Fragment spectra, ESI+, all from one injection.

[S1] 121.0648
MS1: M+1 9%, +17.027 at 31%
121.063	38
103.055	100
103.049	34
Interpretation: The ion is C8H9O+. This ion alone may not settle the call. RT = 0.2 min Energy setting: 20.
Peak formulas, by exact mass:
  103.055 C8H7+ (loss of H2O)

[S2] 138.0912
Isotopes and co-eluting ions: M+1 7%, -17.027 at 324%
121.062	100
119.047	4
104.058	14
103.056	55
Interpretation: The ion is C8H12NO+. RT = 0.3 min Energy setting: 20.

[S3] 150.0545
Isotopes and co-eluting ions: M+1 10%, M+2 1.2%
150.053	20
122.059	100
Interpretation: Best ion formula, uncertain: C8H8NO2+. RT = 0.3 min Energy setting: 20.
Peak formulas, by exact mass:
  122.059 C7H8NO+ (loss of CO)
  150.053 C8H8NO2+ precursor

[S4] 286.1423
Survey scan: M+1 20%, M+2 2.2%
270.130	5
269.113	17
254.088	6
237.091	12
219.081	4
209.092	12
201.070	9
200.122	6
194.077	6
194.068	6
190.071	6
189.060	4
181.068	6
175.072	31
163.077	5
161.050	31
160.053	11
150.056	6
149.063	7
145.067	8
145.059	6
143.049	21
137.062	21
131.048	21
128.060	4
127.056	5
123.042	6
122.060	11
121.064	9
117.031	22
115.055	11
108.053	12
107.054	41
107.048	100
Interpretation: Likely Coclaurine, COc1cc2c(cc1O)C(Cc1ccc(O)cc1)NCC2 or a close isomer (C17H19NO3, [M+H]+). Class: Isoquinolines and derivatives. RT = 0.3 min Energy setting: 20.
Structure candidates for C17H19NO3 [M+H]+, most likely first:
  35% Coclaurine, COc1cc2c(cc1O)C(Cc1ccc(O)cc1)NCC2
  29% COc1cc2c(cc1O)CCNC2Cc1ccc(O)cc1
  4% COc1c(O)ccc2c1C(Cc1ccc(O)cc1)NCC2
  32% none of these
Peak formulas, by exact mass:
  107.048 C7H7O+
  115.055 C9H7+
  121.064 C8H9O+
  122.060 C7H8NO+
  127.056 C10H7+
  131.048 C9H7O+
  143.049 C10H7O+
  150.056 C8H8NO2+
  163.077 C10H11O2+
  201.070 C16H9+ (loss of CH11NO3)
  219.081 C16H11O+ (loss of CH9NO2)
  237.091 C16H13O2+ (loss of CH7NO)

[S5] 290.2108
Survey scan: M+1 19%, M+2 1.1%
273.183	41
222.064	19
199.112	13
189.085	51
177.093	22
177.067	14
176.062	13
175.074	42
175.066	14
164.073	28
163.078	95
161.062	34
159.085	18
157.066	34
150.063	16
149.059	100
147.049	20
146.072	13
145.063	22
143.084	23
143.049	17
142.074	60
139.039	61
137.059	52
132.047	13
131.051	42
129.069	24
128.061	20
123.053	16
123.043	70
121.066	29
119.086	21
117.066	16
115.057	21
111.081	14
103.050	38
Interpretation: Best ion formula, uncertain: C18H28NO2+. Much of the strong signal is not assigned to this ion. RT = 0.3 min Energy setting: 20.

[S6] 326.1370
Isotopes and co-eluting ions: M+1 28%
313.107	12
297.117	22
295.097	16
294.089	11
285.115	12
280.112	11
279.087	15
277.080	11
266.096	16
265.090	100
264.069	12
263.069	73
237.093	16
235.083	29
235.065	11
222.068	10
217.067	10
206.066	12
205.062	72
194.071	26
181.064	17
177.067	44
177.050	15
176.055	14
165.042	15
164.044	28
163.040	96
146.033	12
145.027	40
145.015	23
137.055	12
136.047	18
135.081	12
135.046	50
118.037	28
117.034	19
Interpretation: C19H20NO4+; most likely C19H19NO4 as [M+H]+. No structure assigned. Class: Aporphines. RT = 0.4 min Energy setting: 20.
Structure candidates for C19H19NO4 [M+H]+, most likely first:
  25% Bulbocapnine, COc1ccc2c(c1O)-c1c3c(cc4c1C(C2)N(C)CC4)OCO3
  5% N-Methylcalycinine, COc1cc(O)c2c(c1)CC1c3c(cc4c(c3-2)OCO4)CCN1C
  70% none of these
Peak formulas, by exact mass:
  117.034 C8H5O+
  135.046 C8H7O2+
  135.081 C9H11O+
  145.027 C9H5O2+
  163.040 C9H7O3+
  181.064 C13H9O+
  217.067 C16H9O+
  237.093 C16H13O2+ (loss of C3H7NO2)
  263.069 C17H11O3+ (loss of C2H9NO)
  285.115 C17H17O4+ (loss of C2H3N)
  295.097 C18H15O4+ (loss of CH5N)

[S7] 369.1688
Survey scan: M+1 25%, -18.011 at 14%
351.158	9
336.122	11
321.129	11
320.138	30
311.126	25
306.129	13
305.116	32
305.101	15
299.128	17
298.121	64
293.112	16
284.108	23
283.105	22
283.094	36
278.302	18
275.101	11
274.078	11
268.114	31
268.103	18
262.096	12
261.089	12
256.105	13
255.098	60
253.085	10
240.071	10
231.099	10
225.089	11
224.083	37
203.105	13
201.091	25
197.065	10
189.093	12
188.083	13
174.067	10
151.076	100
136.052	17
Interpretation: Tentatively eudesmin, COc1ccc(C2OCC3C(c4ccc(OC)c(OC)c4)OCC23)cc1OC (C22H26O6, [M+H-H2O]+). RT = 0.4 min Energy setting: 20.
Structure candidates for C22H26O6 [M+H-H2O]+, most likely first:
  51% eudesmin, COc1ccc(C2OCC3C(c4ccc(OC)c(OC)c4)OCC23)cc1OC
  49% none of these
Peak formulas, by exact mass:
  151.076 C9H11O2+
  189.093 C12H13O2+
  201.091 C13H13O2+
  203.105 C13H15O2+
  225.089 C15H13O2+
  253.085 C16H13O3+
  283.094 C17H15O4+ (loss of C5H10O)
  299.128 C18H19O4+ (loss of C4H6O)
  305.116 C20H17O3+ (loss of C2H8O2)
  311.126 C19H19O4+ (loss of C3H6O)
  351.158 C22H23O4+ (loss of H2O)

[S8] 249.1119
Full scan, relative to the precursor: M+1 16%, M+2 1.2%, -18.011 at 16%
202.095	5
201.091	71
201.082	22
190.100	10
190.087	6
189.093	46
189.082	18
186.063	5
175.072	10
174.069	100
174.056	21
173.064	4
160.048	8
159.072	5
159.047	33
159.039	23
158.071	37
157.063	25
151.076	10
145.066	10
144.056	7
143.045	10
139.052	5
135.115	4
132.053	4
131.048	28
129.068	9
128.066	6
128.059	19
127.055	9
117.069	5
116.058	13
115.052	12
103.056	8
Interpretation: Best ion formula, uncertain: C14H17O4+. A better scan would help confirm this. Much of the strong signal is not assigned to this ion. RT = 0.4 min Energy setting: 20.

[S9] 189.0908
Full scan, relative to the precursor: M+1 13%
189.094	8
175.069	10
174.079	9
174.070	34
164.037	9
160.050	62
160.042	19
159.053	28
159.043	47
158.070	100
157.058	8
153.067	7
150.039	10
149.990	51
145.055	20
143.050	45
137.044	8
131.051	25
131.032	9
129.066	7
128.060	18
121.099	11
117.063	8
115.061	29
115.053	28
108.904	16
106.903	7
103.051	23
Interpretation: The ion is C12H13O2+. A better scan would help confirm this. Much of the strong signal is not assigned to this ion. RT = 0.4 min Energy setting: 20.

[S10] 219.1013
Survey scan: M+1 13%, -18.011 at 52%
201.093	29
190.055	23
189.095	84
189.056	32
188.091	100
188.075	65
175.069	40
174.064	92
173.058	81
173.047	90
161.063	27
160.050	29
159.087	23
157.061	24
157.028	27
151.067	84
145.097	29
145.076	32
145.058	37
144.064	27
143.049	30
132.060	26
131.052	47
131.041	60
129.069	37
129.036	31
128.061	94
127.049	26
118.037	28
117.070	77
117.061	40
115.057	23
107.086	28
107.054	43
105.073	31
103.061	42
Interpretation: Best ion formula, uncertain: C13H15O3+. Much of the strong signal is not assigned to this ion. RT = 0.4 min Energy setting: 20.

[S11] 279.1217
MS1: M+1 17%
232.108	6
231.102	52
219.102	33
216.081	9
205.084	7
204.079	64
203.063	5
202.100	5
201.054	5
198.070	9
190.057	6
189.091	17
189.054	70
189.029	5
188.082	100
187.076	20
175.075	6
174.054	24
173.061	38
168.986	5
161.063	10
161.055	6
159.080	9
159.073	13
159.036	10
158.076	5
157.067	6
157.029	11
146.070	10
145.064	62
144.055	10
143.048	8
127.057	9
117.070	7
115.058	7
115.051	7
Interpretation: C15H19O5+; most likely C15H18O5 as [M+H]+. No structure assigned. RT = 0.4 min Energy setting: 20.
Peak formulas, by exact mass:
  117.070 C9H9+
  143.048 C10H7O+
  145.064 C10H9O+
  159.080 C11H11O+
  173.061 C11H9O2+
  175.075 C11H11O2+
  187.076 C12H11O2+ (loss of C3H8O3)
  189.054 C11H9O3+ (loss of C4H10O2)
  189.091 C12H13O2+ (loss of C3H6O3)
  201.054 C12H9O3+ (loss of C3H10O2)
  219.102 C13H15O3+ (loss of C2H4O2)
  231.102 C14H15O3+ (loss of CH4O2)

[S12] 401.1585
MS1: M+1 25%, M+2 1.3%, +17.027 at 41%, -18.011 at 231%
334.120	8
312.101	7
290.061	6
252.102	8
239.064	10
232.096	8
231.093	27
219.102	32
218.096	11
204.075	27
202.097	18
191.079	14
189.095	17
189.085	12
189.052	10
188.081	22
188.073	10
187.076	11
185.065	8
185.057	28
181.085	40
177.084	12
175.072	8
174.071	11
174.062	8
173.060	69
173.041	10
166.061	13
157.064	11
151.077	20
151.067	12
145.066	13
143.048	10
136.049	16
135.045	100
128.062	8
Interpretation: Tentatively aschantin, COc1cc(C2OCC3C(c4ccc5c(c4)OCO5)OCC23)cc(OC)c1OC or a related isomer (C22H24O7, [M+H]+). A better scan would help confirm this. RT = 0.4 min Energy setting: 20.
Structure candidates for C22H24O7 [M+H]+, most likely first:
  7% aschantin, COc1cc(C2OCC3C(c4ccc5c(c4)OCO5)OCC23)cc(OC)c1OC
  5% COc1ccc(C2OCC3C(c4ccc5c(c4)OCO5)OCC23)c(OC)c1OC
  3% COc1cc(C2OCC3C(c4ccc5c(c4)OCO5)COC23)cc(OC)c1OC
  85% none of these
Peak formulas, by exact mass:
  135.045 C8H7O2+
  143.048 C10H7O+
  145.066 C10H9O+
  157.064 C11H9O+
  173.060 C11H9O2+
  181.085 C10H13O3+
  185.065 C5H13O7+
  187.076 C12H11O2+
  219.102 C13H15O3+

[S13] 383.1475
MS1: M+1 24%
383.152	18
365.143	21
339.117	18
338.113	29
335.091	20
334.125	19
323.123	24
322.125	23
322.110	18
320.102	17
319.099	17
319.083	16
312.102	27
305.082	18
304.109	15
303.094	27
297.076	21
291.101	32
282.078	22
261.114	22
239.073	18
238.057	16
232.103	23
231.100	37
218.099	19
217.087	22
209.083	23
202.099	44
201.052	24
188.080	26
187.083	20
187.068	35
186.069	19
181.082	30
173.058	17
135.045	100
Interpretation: Best ion formula, uncertain: C22H23O6+. A better scan would help confirm this. Much of the strong signal is not assigned to this ion. RT = 0.4 min Energy setting: 20.

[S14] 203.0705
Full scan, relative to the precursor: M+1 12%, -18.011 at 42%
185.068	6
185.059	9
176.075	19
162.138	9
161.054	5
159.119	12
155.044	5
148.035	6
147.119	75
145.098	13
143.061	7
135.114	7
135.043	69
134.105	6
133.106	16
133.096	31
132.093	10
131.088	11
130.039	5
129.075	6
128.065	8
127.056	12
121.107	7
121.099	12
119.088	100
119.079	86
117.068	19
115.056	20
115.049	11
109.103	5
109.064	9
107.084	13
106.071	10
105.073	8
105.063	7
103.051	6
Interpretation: The ion is C12H11O3+. A better scan would help confirm this. Much of the strong signal is not assigned to this ion. RT = 0.5 min Energy setting: 20.

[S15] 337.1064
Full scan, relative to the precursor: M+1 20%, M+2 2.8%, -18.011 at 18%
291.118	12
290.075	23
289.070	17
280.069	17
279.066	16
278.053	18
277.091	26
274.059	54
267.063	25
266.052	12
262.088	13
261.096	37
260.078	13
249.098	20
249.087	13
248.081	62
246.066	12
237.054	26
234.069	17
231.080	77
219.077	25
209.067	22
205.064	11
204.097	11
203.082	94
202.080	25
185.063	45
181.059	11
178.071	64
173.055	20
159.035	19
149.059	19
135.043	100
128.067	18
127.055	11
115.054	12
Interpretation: The ion is C20H17O5+. Much of the strong signal is not assigned to this ion. RT = 0.6 min Energy setting: 20.

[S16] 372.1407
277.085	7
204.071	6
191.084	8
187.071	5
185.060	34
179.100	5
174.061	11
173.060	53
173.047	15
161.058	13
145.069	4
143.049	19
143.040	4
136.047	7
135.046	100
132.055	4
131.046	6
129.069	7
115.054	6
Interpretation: The ion is C20H22NO6+. RT = 0.6 min Energy setting: 20.
Peak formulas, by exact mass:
  115.054 C9H7+
  129.069 C10H9+
  143.049 C10H7O+
  161.058 C10H9O2+
  173.060 C11H9O2+
  185.060 C12H9O2+
  191.084 C15H11+
  277.085 C18H13O3+ (loss of C2H9NO3)

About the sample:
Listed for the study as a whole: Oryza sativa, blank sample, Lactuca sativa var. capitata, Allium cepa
Acquired on: Waters Xevo G2 Q-Tof
Sample: tissue: fruit; organism: Lindera praecox
Data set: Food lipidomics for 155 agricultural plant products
